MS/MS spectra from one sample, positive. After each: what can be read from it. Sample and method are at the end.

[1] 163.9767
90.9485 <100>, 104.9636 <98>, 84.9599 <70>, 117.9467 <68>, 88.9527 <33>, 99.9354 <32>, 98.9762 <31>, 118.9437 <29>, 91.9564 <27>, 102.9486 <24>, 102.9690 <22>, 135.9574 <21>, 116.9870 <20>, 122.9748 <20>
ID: Reads as inorganic or metal-containing ion. Estimated probability 0.80. Retention 10.1 min.

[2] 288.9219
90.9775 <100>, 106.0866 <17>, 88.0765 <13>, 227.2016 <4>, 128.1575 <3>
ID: Reads as inorganic or metal-containing ion. Estimated probability 0.80. Retention 10.1 min.

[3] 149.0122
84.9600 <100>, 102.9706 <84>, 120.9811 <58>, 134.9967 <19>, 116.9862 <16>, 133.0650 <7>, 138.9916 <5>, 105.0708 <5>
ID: Reads as inorganic or metal-containing ion. Estimated probability 0.80. Retention 9.7 min.

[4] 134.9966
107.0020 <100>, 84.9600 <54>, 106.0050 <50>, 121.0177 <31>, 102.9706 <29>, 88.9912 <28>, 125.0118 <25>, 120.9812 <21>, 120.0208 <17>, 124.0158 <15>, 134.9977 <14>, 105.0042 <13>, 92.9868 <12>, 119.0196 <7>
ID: Likely calcium adduct ion: CaC2H7O4+. Estimated probability 0.91. Retention 10.4 min.

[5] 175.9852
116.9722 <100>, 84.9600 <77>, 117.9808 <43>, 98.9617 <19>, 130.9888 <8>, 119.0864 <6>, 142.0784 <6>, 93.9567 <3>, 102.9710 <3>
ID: Reads as inorganic or metal-containing ion. Estimated probability 0.80. Retention 9.8 min.

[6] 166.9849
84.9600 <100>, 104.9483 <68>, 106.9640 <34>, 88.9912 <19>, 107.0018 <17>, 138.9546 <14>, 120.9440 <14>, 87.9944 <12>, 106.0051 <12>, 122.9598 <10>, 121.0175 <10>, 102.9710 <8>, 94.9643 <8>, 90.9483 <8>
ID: Reads as inorganic or metal-containing ion. Estimated probability 0.80. Retention 10.2 min.

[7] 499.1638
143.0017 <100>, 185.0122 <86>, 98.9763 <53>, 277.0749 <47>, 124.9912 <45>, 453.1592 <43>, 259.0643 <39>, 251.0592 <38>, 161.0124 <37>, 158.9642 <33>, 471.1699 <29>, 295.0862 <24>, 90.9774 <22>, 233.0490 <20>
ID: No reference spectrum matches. Formula: undetermined. Neutral losses: CO to 471.1699, CH2O2 to 453.1592. Retention 9.7 min.

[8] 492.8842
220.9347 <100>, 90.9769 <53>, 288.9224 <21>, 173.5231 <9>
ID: Reads as inorganic or metal-containing ion. Estimated probability 0.80. Retention 10.4 min.

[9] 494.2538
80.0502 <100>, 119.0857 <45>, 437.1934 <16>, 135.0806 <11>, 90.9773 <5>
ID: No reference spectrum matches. Ranked ion formulas (unconfirmed): C29H36NO6+ (score 0.78, explains 56%). If C29H36NO6+: fragment formulas: 135.0806 C9H11O+, 119.0857 C9H11+, 80.0502 C5H6N+. Retention 9.7 min.

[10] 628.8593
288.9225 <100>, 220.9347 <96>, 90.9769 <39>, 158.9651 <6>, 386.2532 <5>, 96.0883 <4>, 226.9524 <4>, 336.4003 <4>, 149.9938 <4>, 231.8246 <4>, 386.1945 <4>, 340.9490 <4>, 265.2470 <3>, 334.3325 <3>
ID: Reads as inorganic or metal-containing ion. Estimated probability 0.80. Retention 10.1 min.

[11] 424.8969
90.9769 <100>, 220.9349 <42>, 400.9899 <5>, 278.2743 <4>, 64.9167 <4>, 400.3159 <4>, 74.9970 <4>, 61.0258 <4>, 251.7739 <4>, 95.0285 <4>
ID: Reads as inorganic or metal-containing ion. Estimated probability 0.65. Retention 9.8 min.

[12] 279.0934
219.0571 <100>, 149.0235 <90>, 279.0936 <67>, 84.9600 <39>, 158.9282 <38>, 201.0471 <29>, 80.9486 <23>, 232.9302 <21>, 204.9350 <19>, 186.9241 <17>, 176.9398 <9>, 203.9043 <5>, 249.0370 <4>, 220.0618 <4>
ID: Ion formula C18H16OP+; adduct and structure open. Much of the strong signal is not assigned to this ion. Retention 10.1 min.

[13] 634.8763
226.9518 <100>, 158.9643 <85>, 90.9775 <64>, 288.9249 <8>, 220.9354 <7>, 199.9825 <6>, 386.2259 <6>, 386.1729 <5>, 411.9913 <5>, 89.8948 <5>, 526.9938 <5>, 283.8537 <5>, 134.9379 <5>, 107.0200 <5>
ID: Reads as inorganic or metal-containing ion. Estimated probability 0.80. Retention 10.2 min.

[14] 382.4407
382.4411 <100> (C26H56N+ (precursor)), 142.1602 <7> (C9H20N+), 282.3175 <5> (C19H40N+), 186.2229 <5> (C12H28N+), 326.3808 <3> (C22H48N+ (loss of C4H8)), 81.9928 <2>, 323.1621 <2>, 90.9774 <2>, 65.8842 <1>, 186.2142 <1>, 100.1131 <1> (C6H14N+), 213.0642 <1>, 73.9189 <1>, 64.9137 <1>
ID: Tentatively tributyl(tetradecyl)azanium, CCCCCCCCCCCCCC[N+](CCCC)(CCCC)CCCC or a related isomer (C26H56N, [M]+). Estimated probability 0.65. Retention 10.0 min.
Chance of each structure for C26H56N [M]+: tributyl(tetradecyl)azanium, CCCCCCCCCCCCCC[N+](CCCC)(CCCC)CCCC 65%; other 35%

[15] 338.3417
97.1020 <100> (C7H13+), 95.0859 <77> (C7H11+), 83.0863 <72> (C6H11+), 121.1022 <65> (C9H13+), 107.0865 <61> (C8H11+), 109.1021 <58> (C8H13+), 100.0766 <45> (C5H10NO+), 135.1180 <45> (C10H15+), 93.0707 <42> (C7H9+), 97.0655 <38> (C6H9O+), 81.0706 <38> (C6H9+), 111.0814 <37> (C7H11O+), 149.1337 <20> (C11H17+), 111.1177 <18> (C8H15+)
ID: Ion C22H44NO+, likely [M+H]+ of C22H43NO; structure open. Estimated probability 0.92. Retention 10.2 min.

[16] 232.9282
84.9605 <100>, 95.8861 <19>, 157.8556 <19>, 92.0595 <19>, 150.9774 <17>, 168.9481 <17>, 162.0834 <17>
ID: Reads as inorganic or metal-containing ion. Estimated probability 0.65. Retention 10.2 min.

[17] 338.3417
97.1020 <100> (C7H13+), 95.0865 <85> (C7H11+), 121.1022 <47> (C9H13+), 107.0865 <46> (C8H11+), 83.0862 <41> (C6H11+), 135.1177 <41> (C10H15+), 109.1021 <40> (C8H13+), 93.0705 <32> (C7H9+), 81.0704 <23> (C6H9+), 97.0654 <22> (C6H9O+), 111.0814 <19> (C7H11O+), 100.0766 <16> (C5H10NO+), 86.0611 <13> (C4H8NO+), 228.1747 <12>
ID: Ion C22H44NO+, likely [M+H]+ of C22H43NO; structure open. Likely class: Fatty Acyls. Estimated probability 0.90. Retention 9.7 min.

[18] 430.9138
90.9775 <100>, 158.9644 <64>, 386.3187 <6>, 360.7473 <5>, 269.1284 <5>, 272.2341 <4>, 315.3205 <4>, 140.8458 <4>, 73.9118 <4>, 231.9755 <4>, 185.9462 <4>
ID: Reads as inorganic or metal-containing ion. Estimated probability 0.65. Retention 10.0 min.

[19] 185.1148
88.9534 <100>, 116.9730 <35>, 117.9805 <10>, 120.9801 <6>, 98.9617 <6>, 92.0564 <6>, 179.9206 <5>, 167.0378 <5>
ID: Reads as inorganic or metal-containing ion. Estimated probability 0.80. Retention 10.3 min.

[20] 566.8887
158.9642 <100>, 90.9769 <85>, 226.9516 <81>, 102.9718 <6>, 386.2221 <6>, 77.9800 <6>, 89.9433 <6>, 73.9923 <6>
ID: Reads as inorganic or metal-containing ion. Estimated probability 0.80. Retention 10.1 min.

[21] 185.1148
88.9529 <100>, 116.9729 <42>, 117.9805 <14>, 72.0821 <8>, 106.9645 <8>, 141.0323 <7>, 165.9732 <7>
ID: Reads as inorganic or metal-containing ion. Estimated probability 0.80. Retention 9.9 min.

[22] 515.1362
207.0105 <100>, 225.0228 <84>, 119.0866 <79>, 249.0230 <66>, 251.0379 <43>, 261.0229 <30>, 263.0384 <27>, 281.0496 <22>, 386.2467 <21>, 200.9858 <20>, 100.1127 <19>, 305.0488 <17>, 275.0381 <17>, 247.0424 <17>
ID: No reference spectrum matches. Formula: undetermined. Low-mass fragments fit 119.0866 C9H11+, 100.1127 C6H14N+. Retention 9.7 min.

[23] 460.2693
119.0858 <100> (C9H11+), 135.0808 <35> (C9H11O+), 107.0862 <5> (C8H11+), 384.7940 <4>, 221.0478 <4>, 193.0279 <3>, 227.2771 <3>
ID: Ion formula probably C26H38NO6+. A better scan would help confirm this. Estimated probability 0.79. Retention 9.8 min.

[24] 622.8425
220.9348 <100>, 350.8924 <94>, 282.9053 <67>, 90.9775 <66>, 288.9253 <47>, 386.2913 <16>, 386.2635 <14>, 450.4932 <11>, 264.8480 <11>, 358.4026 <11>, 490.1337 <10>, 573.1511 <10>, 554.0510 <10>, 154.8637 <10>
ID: Reads as inorganic or metal-containing ion. Estimated probability 0.80. Retention 10.2 min.

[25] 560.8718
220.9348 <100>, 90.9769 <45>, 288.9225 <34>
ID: Reads as inorganic or metal-containing ion. Estimated probability 0.80. Retention 10.1 min.

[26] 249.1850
193.1225 <100> (C12H17O2+ (piece *c1cc(C(C)=O)cc(C(C)(C)C)c1O)), 137.0599 <53> (C8H9O2+), 249.1851 <27> (C16H25O2+ (precursor)), 84.9604 <5>, 91.0550 <4> (C7H7+), 98.9760 <4>, 175.1130 <4>, 233.1552 <3>, 192.9120 <3>
ID: Likely 3',5'-Bis(tert-butyl)-4'-hydroxyacetophenone, CC(=O)c1cc(C(C)(C)C)c(O)c(C(C)(C)C)c1 (C16H24O2, [M+H]+). Estimated probability 0.82. Retention 10.1 min.
Chance of each structure for C16H24O2 [M+H]+: 3',5'-Bis(tert-butyl)-4'-hydroxyacetophenone, CC(=O)c1cc(C(C)(C)C)c(O)c(C(C)(C)C)c1 82%; 1-(3,5-dibutyl-4-hydroxyphenyl)ethanone, CCCCc1cc(C(C)=O)cc(CCCC)c1O 4%; other 14%

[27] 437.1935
437.1951 <100> (C24H30NaO6+ (precursor)), 303.1209 <13> (C15H20NaO5+), 90.9770 <2>, 392.7666 <1>, 385.3988 <1>, 385.4274 <1>, 317.3155 <1>, 296.7753 <1>, 318.2491 <1>, 291.0073 <1>, 95.0767 <1>, 199.9979 <1>, 283.2261 <1>, 271.1933 <1>
ID: Ion formula probably C24H30NaO6+. Estimated probability 0.74. Retention 9.9 min.

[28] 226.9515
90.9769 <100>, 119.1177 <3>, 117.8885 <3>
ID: Reads as inorganic or metal-containing ion. Estimated probability 0.65. Retention 10.3 min.

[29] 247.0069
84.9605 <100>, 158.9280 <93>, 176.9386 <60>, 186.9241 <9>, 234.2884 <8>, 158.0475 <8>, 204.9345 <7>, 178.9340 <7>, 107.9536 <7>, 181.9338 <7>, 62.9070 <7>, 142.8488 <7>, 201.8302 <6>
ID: Reads as inorganic or metal-containing ion. Estimated probability 0.80. Retention 10.0 min.

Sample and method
Acquired on: Thermo Fusion
Run type: standard
Material: metabolite standards
Project: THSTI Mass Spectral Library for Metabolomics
